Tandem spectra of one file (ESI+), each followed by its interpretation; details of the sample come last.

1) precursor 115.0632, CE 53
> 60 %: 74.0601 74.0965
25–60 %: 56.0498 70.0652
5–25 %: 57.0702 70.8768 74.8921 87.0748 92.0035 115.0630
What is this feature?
By mass alone: 74.0601 C3H8NO+, 70.0652 C4H8N+, 56.0498 C3H6N+. The spectrum may be mixed. RT = 20.8 min

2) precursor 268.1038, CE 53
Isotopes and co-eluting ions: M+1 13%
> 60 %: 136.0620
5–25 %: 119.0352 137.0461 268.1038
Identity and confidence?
Mass differences fit C5H8O4 to 136.0620. [M+H]+ of C10H13N5O4, probably Adenosine, Nc1ncnc2c1ncn2C1OC(CO)C(O)C1O. Class: Purine nucleosides. RT = 21.0 min.
Ranked candidates for C10H13N5O4 [M+H]+: Adenosine, Nc1ncnc2c1ncn2C1OC(CO)C(O)C1O 0.84; not listed 0.16

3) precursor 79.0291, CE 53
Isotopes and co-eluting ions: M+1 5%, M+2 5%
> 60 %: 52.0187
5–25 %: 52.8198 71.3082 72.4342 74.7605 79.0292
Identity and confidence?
Mass differences fit HCN to 52.0187. Ion C4H3N2+, likely [M+H]+ of C4H2N2; structure open. A better scan would help confirm this. RT = 20.9 min

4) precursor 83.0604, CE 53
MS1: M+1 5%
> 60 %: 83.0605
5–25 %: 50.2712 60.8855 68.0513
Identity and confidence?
Ion formula C4H7N2+; adduct and structure open. Possibly formed in the source. RT = 20.8 min

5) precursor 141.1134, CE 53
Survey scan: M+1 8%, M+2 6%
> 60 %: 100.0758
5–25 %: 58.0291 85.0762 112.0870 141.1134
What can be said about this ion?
Ion formula C6H13N4+; adduct and structure open. RT = 21.0 min

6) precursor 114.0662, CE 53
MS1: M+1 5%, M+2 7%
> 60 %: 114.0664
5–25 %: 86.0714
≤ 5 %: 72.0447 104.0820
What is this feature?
Mass differences fit CO to 86.0714. [M+H]+ of C4H7N3O, probably Creatinine, CN1CC(=O)NC1=N. RT = 20.9 min.
Ranked candidates: Creatinine, CN1CC(=O)NC1=N as [M+H]+ 0.71; Creatine, CN(CC(=O)O)C(=N)N as [M+H-H2O]+ 0.05; not listed 0.24

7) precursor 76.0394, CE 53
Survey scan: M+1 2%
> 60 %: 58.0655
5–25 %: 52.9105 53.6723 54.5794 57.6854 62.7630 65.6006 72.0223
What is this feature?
Best ion formula, uncertain: C2H6NO2+. Much of the strong signal is not assigned to this ion. RT = 20.8 min

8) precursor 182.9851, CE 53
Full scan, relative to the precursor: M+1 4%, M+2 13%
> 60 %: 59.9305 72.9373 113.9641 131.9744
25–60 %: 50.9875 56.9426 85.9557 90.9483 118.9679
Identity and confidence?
Reads as inorganic or metal-containing ion. RT = 20.9 min

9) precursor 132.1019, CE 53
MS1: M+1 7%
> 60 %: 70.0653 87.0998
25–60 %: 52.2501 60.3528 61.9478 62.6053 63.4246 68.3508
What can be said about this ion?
Ion C6H14NO2+, likely [M+H]+ of C6H13NO2; structure open. Much of the strong signal is not assigned to this ion. RT = 20.9 min

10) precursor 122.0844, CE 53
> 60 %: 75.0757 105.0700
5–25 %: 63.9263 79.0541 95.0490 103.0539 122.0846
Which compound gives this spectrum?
By mass alone: 79.0541 C6H7+. The spectrum may be mixed. RT = 20.8 min

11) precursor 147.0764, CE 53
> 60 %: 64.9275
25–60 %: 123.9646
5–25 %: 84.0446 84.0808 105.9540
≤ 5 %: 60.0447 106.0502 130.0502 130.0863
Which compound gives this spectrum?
Ion formula C5H11N2O3+; adduct and structure open. Much of the strong signal is not assigned to this ion. The spectrum may be mixed. RT = 20.8 min

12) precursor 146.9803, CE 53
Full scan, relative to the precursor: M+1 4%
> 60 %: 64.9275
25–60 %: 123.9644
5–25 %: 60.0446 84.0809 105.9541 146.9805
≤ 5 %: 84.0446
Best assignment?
Reads as inorganic or metal-containing ion. RT = 20.9 min

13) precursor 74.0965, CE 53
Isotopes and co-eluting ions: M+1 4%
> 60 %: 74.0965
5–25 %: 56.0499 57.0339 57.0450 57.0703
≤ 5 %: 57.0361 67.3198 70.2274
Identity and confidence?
Mass differences fit NH3 to 57.0703. Ion formula C4H12N+; adduct and structure open. RT = 21.0 min

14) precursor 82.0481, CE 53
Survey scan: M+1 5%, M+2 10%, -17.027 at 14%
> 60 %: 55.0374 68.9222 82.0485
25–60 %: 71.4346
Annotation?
Mass differences fit HCN to 55.0374. Ion formula C4H5N2+; adduct and structure open. What was isolated is the M+1 isotope of that ion. RT = 21.0 min

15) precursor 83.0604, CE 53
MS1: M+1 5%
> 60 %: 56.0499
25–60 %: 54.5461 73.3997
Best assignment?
Mass differences fit HCN to 56.0499. Ion C4H7N2+, likely [M+H]+ of C4H6N2; structure open. A better scan would help confirm this. RT = 20.8 min.
Ranked candidates for C4H6N2 [M+H]+: Fomepizole, Cc1cn[nH]c1 0.13; 1-Methylimidazole, Cn1ccnc1 0.03; not listed 0.84

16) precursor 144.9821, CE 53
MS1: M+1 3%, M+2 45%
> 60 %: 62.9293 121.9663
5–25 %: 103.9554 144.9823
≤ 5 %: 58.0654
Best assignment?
Reads as inorganic or metal-containing ion. RT = 20.8 min

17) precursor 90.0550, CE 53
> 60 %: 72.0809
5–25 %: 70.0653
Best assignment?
Ion formula C3H8NO2+; adduct and structure open. Much of the strong signal is not assigned to this ion. The spectrum may be mixed. RT = 21.0 min

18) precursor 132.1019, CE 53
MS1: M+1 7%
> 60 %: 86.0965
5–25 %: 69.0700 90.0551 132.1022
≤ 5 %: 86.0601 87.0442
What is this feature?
Mass differences fit CH2O2 to 86.0965. Tentatively Leucine, CC(C)CC(N)C(=O)O or a related isomer (C6H13NO2, [M+H]+). Class: Carboxylic acids and derivatives. RT = 20.9 min.
Ranked candidates for C6H13NO2 [M+H]+: Leucine, CC(C)CC(N)C(=O)O 0.54; Isoleucine, CCC(C)C(N)C(=O)O 0.06; not listed 0.40

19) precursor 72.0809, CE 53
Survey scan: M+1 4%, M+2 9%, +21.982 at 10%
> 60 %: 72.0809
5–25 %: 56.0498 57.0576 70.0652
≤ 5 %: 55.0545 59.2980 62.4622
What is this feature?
Mass differences fit NH3 to 55.0545. Ion formula C4H10N+; adduct and structure open. RT = 20.9 min

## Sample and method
Species: Mus musculus
Mass spectrometer: Thermo Q Exactive Orbitrap
Time: 4 h after injection
Treatment: intracerebroventricular leptin
Dose: 3 µg per mouse
Material: duodenum intestinal content
Sample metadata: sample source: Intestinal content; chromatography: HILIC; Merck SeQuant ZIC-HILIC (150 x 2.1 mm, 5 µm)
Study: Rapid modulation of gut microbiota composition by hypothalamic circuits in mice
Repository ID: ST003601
